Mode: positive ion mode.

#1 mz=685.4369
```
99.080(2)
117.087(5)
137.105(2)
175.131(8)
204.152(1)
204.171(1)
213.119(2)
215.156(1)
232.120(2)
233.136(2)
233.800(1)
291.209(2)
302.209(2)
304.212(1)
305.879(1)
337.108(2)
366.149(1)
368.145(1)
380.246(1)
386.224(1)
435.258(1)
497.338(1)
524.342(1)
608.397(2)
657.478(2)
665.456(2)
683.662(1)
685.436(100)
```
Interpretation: Ion formula C42H63NaO4P+; adduct and structure open. This ion alone may not settle the call. tR 6.3 min.

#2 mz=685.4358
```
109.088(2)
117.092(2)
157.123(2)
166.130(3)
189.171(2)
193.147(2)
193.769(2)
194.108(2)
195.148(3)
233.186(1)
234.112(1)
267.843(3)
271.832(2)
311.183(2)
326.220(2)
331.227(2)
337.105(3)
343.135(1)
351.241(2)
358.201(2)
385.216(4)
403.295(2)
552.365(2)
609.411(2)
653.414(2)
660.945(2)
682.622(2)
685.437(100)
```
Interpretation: Ion formula C42H63NaO4P+; adduct and structure open. This ion alone may not settle the call. tR 6.3 min.

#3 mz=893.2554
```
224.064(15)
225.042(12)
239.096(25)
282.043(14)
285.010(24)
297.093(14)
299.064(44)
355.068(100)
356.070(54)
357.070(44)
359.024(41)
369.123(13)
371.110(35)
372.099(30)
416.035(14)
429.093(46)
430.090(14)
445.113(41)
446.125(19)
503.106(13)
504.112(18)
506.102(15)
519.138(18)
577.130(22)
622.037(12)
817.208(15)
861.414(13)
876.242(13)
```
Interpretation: Reads as siloxane background ion. A better scan would help confirm this. tR 6.8 min.

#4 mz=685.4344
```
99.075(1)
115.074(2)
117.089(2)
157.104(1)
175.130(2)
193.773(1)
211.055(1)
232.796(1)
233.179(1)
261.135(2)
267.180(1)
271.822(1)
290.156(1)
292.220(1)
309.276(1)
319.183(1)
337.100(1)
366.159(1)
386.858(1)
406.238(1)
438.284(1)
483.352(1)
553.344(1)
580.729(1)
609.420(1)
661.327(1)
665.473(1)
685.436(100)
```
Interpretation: Ion formula C42H63NaO4P+; adduct and structure open. This ion alone may not settle the call. tR 6.4 min.

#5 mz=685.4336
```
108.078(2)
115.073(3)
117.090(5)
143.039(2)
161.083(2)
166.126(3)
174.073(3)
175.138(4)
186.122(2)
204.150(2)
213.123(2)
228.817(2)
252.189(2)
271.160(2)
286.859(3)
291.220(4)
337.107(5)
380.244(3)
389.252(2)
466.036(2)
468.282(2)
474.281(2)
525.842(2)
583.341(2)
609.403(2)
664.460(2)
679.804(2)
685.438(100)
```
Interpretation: Ion formula C42H63NaO4P+; adduct and structure open. This ion alone may not settle the call. tR 6.4 min.

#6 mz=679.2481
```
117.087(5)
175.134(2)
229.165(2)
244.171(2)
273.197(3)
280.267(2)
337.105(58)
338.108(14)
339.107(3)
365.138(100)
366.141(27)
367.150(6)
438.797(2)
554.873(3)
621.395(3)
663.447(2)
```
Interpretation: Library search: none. Formula: undetermined. tR 6.5 min.

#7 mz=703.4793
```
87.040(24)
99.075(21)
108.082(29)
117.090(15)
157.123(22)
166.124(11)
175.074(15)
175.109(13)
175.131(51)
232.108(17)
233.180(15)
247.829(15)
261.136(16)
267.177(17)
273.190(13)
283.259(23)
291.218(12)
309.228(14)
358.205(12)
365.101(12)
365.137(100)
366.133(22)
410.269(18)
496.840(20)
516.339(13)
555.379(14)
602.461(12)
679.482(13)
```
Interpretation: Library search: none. Formula: undetermined. Fragments with one fitting formula: 108.082 C7H10N+. tR 6.7 min.

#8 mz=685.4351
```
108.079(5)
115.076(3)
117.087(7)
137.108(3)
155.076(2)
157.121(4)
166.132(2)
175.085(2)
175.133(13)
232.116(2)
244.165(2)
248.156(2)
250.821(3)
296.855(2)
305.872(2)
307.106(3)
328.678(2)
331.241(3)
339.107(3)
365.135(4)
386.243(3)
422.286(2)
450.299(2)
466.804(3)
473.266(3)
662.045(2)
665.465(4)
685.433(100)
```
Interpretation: Ion formula C42H63NaO4P+; adduct and structure open. This ion alone may not settle the call. tR 6.3 min.

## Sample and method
MS platform: maXis
Run type: blank
Data set: DrugMetabolism
Keywords: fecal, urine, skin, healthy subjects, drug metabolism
